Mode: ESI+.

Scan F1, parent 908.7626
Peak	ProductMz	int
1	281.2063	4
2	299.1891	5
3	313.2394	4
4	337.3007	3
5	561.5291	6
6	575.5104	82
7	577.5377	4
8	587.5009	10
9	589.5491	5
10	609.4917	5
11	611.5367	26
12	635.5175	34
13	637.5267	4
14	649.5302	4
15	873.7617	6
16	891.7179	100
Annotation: Ion formula probably C58H102NO6+. RT = 4133 s

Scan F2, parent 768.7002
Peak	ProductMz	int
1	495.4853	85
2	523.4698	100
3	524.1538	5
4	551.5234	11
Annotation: Ion formula probably C47H94NO6+. RT = 4135 s.
Peak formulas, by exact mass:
  523.4698 = C33H63O4+

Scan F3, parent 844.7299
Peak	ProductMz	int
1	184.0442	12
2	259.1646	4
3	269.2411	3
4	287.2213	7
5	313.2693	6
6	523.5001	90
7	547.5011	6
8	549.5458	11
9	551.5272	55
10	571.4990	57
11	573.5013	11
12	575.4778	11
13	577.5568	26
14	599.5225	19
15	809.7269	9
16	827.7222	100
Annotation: Composition C53H98NO6+; not identified further. A better scan would help confirm this. RT = 4140 s

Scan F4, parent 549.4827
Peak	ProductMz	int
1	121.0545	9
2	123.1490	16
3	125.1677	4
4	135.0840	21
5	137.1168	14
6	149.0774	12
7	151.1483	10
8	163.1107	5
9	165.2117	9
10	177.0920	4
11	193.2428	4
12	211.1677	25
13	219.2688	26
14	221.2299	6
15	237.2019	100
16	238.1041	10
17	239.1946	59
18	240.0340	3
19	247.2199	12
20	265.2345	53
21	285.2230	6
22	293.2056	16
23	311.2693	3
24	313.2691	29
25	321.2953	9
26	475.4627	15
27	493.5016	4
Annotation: Composition C35H65O4+; not identified further. A better scan would help confirm this. Some main peaks are unassigned, so the spectrum may be mixed. RT = 4142 s

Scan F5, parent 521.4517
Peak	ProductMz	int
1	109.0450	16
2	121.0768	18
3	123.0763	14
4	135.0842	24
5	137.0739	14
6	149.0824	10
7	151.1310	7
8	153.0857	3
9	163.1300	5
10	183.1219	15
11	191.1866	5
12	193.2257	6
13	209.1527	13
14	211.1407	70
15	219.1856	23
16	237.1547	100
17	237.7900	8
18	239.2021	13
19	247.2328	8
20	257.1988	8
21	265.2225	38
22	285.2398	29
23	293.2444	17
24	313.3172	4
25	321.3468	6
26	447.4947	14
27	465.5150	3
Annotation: Composition C33H61O4+; not identified further. A better scan would help confirm this. Some main peaks are unassigned, so the spectrum may be mixed. RT = 4142 s

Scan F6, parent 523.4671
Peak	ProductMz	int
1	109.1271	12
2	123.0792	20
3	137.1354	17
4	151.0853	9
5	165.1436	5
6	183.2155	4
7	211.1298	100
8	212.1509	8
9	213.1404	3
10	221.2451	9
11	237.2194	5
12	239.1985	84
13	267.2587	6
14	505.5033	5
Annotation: Composition C33H63O4+; not identified further. A better scan would help confirm this. RT = 4143 s

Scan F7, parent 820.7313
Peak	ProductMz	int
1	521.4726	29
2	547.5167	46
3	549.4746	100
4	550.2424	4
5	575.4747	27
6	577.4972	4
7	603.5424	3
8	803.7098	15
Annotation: Ion formula probably C51H98NO6+. RT = 4144 s.
Peak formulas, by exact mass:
  803.7098 = C51H95O6+ (NH3 lost)
  549.4746 = C34H63NO4+•

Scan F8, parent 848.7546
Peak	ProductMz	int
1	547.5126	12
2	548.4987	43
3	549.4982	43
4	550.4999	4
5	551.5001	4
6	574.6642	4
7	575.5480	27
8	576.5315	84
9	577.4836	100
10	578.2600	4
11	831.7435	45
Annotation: Composition C53H100NO6+; not identified further. The selected precursor is its M+2 isotope peak. RT = 4145 s

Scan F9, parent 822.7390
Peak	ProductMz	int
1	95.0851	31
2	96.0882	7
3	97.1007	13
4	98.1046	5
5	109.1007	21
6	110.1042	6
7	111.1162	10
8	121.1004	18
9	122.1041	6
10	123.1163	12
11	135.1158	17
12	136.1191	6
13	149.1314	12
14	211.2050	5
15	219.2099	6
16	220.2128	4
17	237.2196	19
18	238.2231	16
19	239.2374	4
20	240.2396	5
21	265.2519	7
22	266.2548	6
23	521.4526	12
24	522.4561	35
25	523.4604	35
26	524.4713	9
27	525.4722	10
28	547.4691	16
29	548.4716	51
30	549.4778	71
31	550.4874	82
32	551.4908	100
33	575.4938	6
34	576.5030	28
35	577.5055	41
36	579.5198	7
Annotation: Ion formula probably C51H98NO6+. The selected precursor is its M+2 isotope peak. RT = 4146 s

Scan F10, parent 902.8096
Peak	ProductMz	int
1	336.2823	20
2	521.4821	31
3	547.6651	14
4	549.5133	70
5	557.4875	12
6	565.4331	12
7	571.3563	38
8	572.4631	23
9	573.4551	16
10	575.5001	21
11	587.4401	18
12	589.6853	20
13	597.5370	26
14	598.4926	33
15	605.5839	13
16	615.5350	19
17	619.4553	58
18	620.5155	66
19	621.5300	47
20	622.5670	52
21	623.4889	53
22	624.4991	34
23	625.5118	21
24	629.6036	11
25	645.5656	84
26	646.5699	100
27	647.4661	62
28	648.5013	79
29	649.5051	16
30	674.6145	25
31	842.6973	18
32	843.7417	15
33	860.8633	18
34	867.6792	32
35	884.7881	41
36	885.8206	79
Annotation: Composition C57H108NO6+; not identified further. RT = 4148 s

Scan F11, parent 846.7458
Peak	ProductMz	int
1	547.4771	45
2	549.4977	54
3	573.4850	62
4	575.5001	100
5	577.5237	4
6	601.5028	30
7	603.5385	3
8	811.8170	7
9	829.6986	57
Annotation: Ion formula probably C53H100NO6+. Likely class: Glycerolipids. A better scan would help confirm this. RT = 4154 s.
Peak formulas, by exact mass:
  601.5028 = C38H67NO4+•
  575.5001 = C37H67O4+
  573.4850 = C37H65O4+

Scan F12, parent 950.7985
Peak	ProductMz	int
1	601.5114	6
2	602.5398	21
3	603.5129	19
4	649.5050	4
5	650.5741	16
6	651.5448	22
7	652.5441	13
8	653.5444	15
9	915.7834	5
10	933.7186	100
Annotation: Ion formula probably C61H106NO6+. The selected precursor is its M+2 isotope peak. RT = 4162 s

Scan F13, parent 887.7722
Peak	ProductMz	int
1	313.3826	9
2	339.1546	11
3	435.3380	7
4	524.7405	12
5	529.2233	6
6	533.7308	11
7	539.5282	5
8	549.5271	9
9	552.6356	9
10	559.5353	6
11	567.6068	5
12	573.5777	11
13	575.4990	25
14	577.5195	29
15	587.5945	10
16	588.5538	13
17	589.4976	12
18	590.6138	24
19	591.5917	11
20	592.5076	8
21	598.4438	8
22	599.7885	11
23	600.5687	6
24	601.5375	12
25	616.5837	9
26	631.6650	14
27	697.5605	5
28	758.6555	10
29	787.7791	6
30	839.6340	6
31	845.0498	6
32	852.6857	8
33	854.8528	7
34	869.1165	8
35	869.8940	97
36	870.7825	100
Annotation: Ion formula probably C55H103N2O6+. Another ion of the same compound would help confirm this. RT = 4164 s

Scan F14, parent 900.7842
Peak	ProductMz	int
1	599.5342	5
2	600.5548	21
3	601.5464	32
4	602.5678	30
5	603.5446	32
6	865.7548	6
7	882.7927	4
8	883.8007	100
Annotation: Ion formula probably C57H104NO6+. The selected precursor is its M+2 isotope peak. RT = 4164 s

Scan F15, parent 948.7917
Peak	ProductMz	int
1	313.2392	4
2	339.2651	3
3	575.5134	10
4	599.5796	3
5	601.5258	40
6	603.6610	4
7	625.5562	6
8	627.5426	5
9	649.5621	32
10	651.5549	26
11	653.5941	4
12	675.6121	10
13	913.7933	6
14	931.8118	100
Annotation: Ion formula probably C61H106NO6+. RT = 4166 s.
Peak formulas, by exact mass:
  649.5621 = C40H75NO5+•
  575.5134 = C41H67O+

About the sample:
Sample origin: Mus musculus
Sample: material: lung; strain: C57BL/6J; method: LC-MS/MS lipidomics, HSS T3 column, Velos Orbitrap, positive mode
Dataset: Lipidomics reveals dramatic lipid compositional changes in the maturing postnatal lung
Keywords: lipidomics, metabolomics, lung, development, proteomics
MassIVE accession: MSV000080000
